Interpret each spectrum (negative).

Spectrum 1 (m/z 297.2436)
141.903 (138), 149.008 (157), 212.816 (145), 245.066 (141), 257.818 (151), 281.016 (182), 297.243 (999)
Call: Ion formula probably C18H33O3-. The spectrum may be mixed. RT 8.5 min. Energy setting: 30.

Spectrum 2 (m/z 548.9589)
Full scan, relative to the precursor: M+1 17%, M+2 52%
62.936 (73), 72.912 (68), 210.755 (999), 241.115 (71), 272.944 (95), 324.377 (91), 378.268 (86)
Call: Likely inorganic or metal-containing ion. RT 8.5 min. Energy setting: 30.

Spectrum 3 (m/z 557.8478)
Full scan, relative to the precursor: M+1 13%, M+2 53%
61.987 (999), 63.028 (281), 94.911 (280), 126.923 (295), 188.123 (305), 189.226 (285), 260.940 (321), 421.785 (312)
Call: Likely inorganic or metal-containing ion. RT 8.5 min. Energy setting: 30.

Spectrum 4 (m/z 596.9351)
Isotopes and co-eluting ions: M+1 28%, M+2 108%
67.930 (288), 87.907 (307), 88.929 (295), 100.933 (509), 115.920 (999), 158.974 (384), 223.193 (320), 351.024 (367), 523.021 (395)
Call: Likely inorganic or metal-containing ion. RT 8.4 min. Energy setting: 30.

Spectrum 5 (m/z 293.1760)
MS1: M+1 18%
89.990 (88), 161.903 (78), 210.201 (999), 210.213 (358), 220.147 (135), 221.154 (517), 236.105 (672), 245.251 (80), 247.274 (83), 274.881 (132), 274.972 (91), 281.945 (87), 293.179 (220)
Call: Ion formula probably C17H25O4-. This spectrum alone may not be enough to confirm it. RT 8.4 min. Energy setting: 30.

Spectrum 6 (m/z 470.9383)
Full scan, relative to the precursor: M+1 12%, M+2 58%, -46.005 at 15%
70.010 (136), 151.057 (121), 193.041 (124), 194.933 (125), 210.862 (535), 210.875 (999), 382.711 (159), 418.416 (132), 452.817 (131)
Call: Likely inorganic or metal-containing ion. RT 8.5 min. Energy setting: 30.

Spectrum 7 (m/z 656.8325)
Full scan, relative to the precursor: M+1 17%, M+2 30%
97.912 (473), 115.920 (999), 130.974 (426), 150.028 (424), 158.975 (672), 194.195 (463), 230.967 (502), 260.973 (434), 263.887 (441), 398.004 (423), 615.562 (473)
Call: Likely inorganic or metal-containing ion. RT 8.5 min. Energy setting: 30.

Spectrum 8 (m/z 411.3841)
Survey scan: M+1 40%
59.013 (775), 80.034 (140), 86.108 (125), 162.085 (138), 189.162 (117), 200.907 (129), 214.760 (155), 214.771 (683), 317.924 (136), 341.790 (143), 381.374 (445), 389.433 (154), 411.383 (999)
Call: Ion formula probably C26H51O3-. A better scan would help confirm this. RT 8.6 min. Energy setting: 30.

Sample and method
Acquired on: Thermo Q Exactive HF-X Orbitrap
Preparation in this study: Plasma fractionated by FPLC (Superose 6); lipids extracted with MTBE/methanol/water with SPLASH internal standard; reversed-phase C30 LC-MS, Q Exactive HF-X, polarity switching, 200-1400 m/z.
Method: reversed phase C30, polarity switching
Run type: pooled QC
Sample metadata: chromatography: Reversed phase; Thermo Accucore C30 (150 x 2.1 mm, 2.6 µm); material: Blood (plasma); sample source: Plasma VLDL Fraction
Study: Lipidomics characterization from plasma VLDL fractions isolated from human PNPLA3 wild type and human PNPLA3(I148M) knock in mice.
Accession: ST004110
